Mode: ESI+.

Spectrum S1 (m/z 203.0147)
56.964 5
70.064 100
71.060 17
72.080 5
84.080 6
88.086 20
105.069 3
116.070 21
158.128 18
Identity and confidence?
No annotation. Retention time: 69 s.

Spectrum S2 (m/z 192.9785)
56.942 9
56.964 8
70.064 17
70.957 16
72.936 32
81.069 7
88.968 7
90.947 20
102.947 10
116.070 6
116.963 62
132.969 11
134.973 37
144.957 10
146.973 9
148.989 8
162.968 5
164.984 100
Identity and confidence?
Likely iron adduct ion: FeC4H9O5+. Retention time: 70 s.

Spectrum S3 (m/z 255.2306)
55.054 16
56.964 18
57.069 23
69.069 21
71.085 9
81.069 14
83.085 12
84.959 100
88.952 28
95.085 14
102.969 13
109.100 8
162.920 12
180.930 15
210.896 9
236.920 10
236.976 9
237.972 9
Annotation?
The ion is C16H31O2+. Much of the strong signal is not assigned to this ion. Retention time: 46 s.

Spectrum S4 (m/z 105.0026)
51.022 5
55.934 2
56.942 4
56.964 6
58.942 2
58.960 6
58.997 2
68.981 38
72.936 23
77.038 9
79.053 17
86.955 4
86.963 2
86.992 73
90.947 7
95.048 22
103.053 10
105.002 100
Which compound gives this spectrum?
Precursor loses H2O to 86.992, 2 H2O to 68.981. Retention time: 2 s.

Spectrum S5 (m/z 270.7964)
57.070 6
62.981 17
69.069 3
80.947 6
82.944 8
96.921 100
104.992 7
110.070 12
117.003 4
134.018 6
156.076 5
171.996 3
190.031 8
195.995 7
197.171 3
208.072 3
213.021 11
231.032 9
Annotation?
Likely salt cluster ion: Cl4Na4K+. Retention time: 60 s.

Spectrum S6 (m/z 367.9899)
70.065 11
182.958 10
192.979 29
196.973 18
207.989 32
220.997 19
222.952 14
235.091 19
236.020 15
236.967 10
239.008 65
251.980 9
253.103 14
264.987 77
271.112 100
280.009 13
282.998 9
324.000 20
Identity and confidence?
Likely iron adduct ion: FeC9H14NO11+. Retention time: 70 s.

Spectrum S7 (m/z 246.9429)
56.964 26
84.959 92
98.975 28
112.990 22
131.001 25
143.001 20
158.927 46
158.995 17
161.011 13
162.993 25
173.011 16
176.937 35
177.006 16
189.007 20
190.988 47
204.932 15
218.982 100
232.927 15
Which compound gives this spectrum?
Precursor loses C2H2O to 204.932. Retention time: 49 s.

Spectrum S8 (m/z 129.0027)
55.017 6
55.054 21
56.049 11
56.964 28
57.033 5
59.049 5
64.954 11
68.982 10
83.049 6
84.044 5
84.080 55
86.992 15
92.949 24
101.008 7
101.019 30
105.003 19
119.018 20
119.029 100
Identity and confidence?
Precursor loses C2H2O to 86.992. Retention time: 52 s.

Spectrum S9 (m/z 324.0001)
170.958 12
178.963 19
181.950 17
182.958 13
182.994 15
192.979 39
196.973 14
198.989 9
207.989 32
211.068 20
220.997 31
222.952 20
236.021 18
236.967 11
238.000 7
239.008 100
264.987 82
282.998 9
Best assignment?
Likely iron adduct ion: FeC8H14NO9+. Retention time: 70 s.

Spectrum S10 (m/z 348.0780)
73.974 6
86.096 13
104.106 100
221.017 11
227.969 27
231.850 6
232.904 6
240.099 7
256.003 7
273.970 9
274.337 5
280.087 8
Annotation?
Low-mass fragments fit 104.106 C5H14NO+, 86.096 C5H12N+. Often a marker: 104.106 (choline); isomers are possible. Candidate ion formulas, none certain: C10H24NO6P2S+, score 0.09. Retention time: 62 s.

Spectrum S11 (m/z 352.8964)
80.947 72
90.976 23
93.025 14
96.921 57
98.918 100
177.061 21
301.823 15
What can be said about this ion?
Likely inorganic or metal-containing ion. Retention time: 58 s.

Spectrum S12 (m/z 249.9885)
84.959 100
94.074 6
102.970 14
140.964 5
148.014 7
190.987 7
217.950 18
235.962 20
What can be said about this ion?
Likely inorganic or metal-containing ion. Retention time: 52 s.

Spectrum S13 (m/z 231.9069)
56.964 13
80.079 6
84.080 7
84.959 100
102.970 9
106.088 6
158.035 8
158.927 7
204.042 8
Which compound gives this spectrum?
Ion C3HCl3N3O3+, likely [M+H]+ of C3Cl3N3O3; structure open. Much of the strong signal is not assigned to this ion. Retention time: 52 s.

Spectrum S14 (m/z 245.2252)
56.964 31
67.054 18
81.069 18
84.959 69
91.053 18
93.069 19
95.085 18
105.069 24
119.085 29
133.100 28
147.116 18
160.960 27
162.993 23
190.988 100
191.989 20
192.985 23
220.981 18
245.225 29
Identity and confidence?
Tentative composition C18H29+. Much of the strong signal is not assigned to this ion. Retention time: 46 s.

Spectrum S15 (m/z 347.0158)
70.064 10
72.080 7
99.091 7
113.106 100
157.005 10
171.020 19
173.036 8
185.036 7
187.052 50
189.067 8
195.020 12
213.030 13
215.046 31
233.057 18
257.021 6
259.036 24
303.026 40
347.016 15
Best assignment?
Precursor loses CO2 to 303.026. Low-mass fragments fit 113.106 C6H13N2+, 99.091 C5H11N2+, 72.080 C4H10N+, 70.064 C4H8N+. Retention time: 69 s.

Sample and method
Sample origin: Homo sapiens
Acquired on: Orbitrap Fusion Lumos
Study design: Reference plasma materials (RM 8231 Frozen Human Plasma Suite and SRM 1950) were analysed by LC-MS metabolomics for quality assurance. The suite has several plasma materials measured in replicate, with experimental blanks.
Sample metadata: method: C18 HSS T3, positive mode; extract: cold ethanol protein precipitation; group: suite 3 material A; material: plasma (NIST RM 8231 suite)
Title: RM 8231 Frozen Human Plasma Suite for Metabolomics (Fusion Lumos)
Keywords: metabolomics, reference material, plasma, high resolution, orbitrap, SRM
